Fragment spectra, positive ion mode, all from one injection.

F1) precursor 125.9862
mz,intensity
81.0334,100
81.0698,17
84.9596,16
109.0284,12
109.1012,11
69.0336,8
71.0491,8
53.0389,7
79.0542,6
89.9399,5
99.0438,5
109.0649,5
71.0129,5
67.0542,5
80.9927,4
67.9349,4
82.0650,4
Formula: undetermined. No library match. tR 3.2 min.

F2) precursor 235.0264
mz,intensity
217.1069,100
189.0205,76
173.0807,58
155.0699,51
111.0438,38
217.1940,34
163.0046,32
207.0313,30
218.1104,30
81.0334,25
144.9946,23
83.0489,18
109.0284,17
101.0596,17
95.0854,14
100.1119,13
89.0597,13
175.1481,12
Mass differences fit CO to 207.0313, CH2O2 to 189.0205, SO3 to 155.0699. By mass alone: 155.0699 C8H11O3+, 111.0438 C6H7O2+, 109.0284 C6H5O2+, 83.0489 C5H7O+, 81.0334 C5H5O+. Formula: undetermined. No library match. tR 3.1 min.

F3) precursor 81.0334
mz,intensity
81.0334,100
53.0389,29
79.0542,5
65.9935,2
Mass differences fit CO to 53.0389. Composition C5H5O+; not identified further. This scan alone may not settle the call. tR 3.1 min.

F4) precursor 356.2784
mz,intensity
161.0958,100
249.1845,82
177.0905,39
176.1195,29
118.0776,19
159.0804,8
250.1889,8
[M+NH4]+ of C20H34O4; best candidate, uncertain: 1,4-bis(2-tert-butylperoxypropan-2-yl)benzene, CC(C)(C)OOC(C)(C)c1ccc(C(C)(C)OOC(C)(C)C)cc1. tR 3.3 min.
Candidates for C20H34O4 [M+NH4]+, with the chance of each: 1,4-bis(2-tert-butylperoxypropan-2-yl)benzene, CC(C)(C)OOC(C)(C)c1ccc(C(C)(C)OOC(C)(C)C)cc1 57%; something else 43%

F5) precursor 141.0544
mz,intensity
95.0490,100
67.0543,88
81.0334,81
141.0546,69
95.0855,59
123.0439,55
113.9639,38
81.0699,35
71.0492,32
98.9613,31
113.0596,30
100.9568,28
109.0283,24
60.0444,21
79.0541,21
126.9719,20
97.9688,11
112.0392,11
Mass differences fit H2O to 123.0439, CH2O2 to 95.0490, C2H4O2 to 81.0334, C2H2O3 to 67.0543. Ion C7H9O3+, likely [M+H]+ of C7H8O3; structure open. tR 3.2 min.

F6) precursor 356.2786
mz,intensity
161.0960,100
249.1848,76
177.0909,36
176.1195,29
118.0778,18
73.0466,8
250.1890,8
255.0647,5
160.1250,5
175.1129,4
[M+NH4]+ of C20H34O4; best candidate, uncertain: 1,4-bis(2-tert-butylperoxypropan-2-yl)benzene, CC(C)(C)OOC(C)(C)c1ccc(C(C)(C)OOC(C)(C)C)cc1. tR 3.1 min.
Candidates for C20H34O4 [M+NH4]+, with the chance of each: 1,4-bis(2-tert-butylperoxypropan-2-yl)benzene, CC(C)(C)OOC(C)(C)c1ccc(C(C)(C)OOC(C)(C)C)cc1 57%; something else 43%

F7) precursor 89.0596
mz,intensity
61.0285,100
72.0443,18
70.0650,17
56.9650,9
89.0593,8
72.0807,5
Mass differences fit C2H4 to 61.0285. By mass alone: 61.0285 C2H5O2+. Formula: undetermined. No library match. tR 3.2 min.

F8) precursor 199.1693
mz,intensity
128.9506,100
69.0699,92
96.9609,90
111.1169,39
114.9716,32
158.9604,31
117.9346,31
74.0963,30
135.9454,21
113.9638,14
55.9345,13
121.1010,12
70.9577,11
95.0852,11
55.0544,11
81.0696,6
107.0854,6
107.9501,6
Ion C12H23O2+, likely [M+H]+ of C12H22O2; structure open. Some main peaks are unassigned, so the spectrum may be mixed. tR 3.2 min.

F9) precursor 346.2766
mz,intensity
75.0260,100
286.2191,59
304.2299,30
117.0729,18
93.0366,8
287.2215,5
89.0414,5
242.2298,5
Mass differences fit C3H6 to 304.2299. Tentative formulas, best first: C19H40NO2S+ 0.40. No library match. tR 3.3 min.

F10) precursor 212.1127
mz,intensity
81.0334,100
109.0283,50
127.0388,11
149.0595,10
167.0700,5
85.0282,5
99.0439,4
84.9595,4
[M+NH4]+ of C7H14O6; a weak lead is Quebrachitol, COC1C(O)C(O)C(O)C(O)C1O or something close to it. Likely class: Organooxygen compounds. tR 3.2 min.
Candidates for C7H14O6 [M+NH4]+, with the chance of each: Quebrachitol, COC1C(O)C(O)C(O)C(O)C1O 39%; something else 61%

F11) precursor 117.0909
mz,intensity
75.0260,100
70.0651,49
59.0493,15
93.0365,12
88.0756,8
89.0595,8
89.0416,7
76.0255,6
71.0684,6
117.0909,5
By mass alone: 89.0595 C4H9O2+, 88.0756 C4H10NO+, 70.0651 C4H8N+, 59.0493 C3H7O+. Formula: undetermined. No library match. tR 3.3 min.

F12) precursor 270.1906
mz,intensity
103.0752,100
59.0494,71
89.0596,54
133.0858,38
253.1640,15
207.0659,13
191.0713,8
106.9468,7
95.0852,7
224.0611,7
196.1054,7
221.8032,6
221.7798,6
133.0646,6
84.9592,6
Mass differences fit NH3 to 253.1640. Likely 2,5,8,11,14-Pentaoxahexadecan-16-ol, COCCOCCOCCOCCOCCO (C11H24O6, [M+NH4]+). Likely class: Organooxygen compounds. tR 3.3 min.
Candidates for C11H24O6 [M+NH4]+, with the chance of each: 2,5,8,11,14-Pentaoxahexadecan-16-ol, COCCOCCOCCOCCOCCO 88%; something else 12%

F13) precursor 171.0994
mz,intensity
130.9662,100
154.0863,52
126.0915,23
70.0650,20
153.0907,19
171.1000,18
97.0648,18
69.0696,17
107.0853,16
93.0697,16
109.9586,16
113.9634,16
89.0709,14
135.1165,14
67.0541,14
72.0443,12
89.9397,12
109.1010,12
By mass alone: 126.0915 C7H12NO+, 107.0853 C8H11+, 97.0648 C6H9O+, 69.0696 C5H9+. Formula: undetermined. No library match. tR 3.0 min.

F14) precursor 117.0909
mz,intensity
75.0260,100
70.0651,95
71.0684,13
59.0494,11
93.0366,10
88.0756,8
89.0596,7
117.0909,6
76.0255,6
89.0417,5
By mass alone: 89.0596 C4H9O2+, 88.0756 C4H10NO+, 70.0651 C4H8N+, 59.0494 C3H7O+. Formula: undetermined. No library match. tR 3.1 min.

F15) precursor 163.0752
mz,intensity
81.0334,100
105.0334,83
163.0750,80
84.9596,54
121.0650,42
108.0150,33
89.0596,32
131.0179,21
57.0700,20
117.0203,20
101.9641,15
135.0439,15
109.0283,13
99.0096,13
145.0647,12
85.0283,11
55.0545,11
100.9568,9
Mass differences fit H2O to 145.0647, C2H4 to 135.0439, C2H2O to 121.0650, C6H6 to 85.0283. Ion C10H11O2+, likely [M+H]+ of C10H10O2; structure open. tR 3.2 min.
Candidates for C10H10O2 [M+H]+, with the chance of each: Benzoylacetone, CC(=O)CC(=O)c1ccccc1 23%; tricyclo[4.4.0.02,5]dec-8-ene-7,10-dione, O=C1C=CC(=O)C2C3CCC3C12 9%; 2-(2H-pyran-4-yl)-2H-pyran, C1=COC(C2=CCOC=C2)C=C1 7%; something else 61%

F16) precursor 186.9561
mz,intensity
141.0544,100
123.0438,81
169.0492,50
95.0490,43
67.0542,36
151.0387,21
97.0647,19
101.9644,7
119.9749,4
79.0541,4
Reads as inorganic or metal-containing ion. This scan alone may not settle the call. tR 3.1 min.

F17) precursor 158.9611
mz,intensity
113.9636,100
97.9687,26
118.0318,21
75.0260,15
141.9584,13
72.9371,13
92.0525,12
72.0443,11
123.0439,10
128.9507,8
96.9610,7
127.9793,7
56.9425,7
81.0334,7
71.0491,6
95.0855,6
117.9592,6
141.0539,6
Reads as inorganic or metal-containing ion. tR 3.1 min.

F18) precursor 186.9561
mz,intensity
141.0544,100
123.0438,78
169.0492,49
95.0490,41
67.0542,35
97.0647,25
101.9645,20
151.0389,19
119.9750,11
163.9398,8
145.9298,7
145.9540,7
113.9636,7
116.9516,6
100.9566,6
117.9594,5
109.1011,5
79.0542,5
Reads as inorganic or metal-containing ion. This scan alone may not settle the call. tR 3.3 min.

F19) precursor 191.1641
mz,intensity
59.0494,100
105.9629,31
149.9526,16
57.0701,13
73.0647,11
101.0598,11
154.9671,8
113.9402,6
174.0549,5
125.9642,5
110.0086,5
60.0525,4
Ion C10H23O3+, likely [M+H]+ of C10H22O3; structure open. Likely class: Organooxygen compounds. tR 3.3 min.
Candidates for C10H22O3 [M+H]+, with the chance of each: 1-(1-butoxypropan-2-yloxy)propan-2-ol, CCCCOCC(C)OCC(C)O 18%; 2-(2-butoxypropoxy)propan-1-ol, CCCCOC(C)COC(C)CO 5%; something else 77%

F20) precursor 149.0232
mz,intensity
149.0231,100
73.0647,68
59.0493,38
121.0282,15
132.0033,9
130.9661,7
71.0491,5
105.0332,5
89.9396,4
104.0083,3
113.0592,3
Mass differences fit CO to 121.0282. Ion formula probably C8H5O3+. Another ion of the same compound would help confirm this. tR 3.2 min.

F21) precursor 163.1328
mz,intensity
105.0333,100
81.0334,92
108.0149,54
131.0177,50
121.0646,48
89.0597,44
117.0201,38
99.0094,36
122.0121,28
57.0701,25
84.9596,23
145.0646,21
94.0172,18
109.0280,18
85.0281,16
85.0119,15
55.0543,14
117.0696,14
Ion C8H19O3+, likely [M+H]+ of C8H18O3; structure open. Some main peaks are unassigned, so the spectrum may be mixed. tR 3.1 min.

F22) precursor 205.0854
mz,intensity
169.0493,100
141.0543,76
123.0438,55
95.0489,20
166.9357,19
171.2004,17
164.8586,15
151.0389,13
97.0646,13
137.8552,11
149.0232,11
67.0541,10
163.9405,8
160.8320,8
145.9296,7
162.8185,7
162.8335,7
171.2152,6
Mass differences fit C4H8 to 149.0232. Ion formula probably C12H13O3+. This scan alone may not settle the call. tR 3.2 min.
Candidates, with the chance of each: Monobutyl phthalate, CCCCOC(=O)c1ccccc1C(=O)O as [M+H-H2O]+ 7%; 2-(2-oxohex-5-enyl)cyclohexa-2,5-diene-1,4-dione, C=CCCC(=O)CC1=CC(=O)C=CC1=O as [M+H]+ 4%; something else 89%

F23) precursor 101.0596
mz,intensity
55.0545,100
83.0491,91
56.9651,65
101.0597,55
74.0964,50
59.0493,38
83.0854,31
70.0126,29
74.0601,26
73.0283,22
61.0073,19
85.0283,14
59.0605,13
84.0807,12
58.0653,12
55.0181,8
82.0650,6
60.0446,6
Mass differences fit H2O to 83.0491, C2H4 to 73.0283, C2H2O to 59.0493, CH2O2 to 55.0545. By mass alone: 85.0283 C4H5O2+, 83.0491 C5H7O+, 73.0283 C3H5O2+, 59.0493 C3H7O+, 55.0545 C4H7+. Formula: undetermined. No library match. tR 3.3 min.

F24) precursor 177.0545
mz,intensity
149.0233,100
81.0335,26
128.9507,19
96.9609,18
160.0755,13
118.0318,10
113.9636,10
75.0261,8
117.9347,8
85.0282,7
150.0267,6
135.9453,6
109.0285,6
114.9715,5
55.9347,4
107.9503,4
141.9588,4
Mass differences fit C2H4 to 149.0233. Likely Monoethyl phthalate, CCOC(=O)c1ccccc1C(=O)O or a close isomer (C10H10O4, [M+H-H2O]+). tR 3.2 min.
Candidates for C10H10O4 [M+H-H2O]+, with the chance of each: Monoethyl phthalate, CCOC(=O)c1ccccc1C(=O)O 25%; something else 75%

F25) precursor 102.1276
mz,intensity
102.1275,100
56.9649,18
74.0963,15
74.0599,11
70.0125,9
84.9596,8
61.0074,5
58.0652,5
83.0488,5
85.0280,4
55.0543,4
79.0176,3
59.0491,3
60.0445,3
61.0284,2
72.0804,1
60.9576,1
Mass differences fit C2H4 to 74.0963. Composition C6H16N+; not identified further. tR 3.2 min.

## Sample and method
Organisms in the study include: Aspergillaceae sp., Meruliaceae sp.
Acquired on: Q Exactive Plus
Material: unwetted wood shavings
Extract: 50/50 methanol/water
Project: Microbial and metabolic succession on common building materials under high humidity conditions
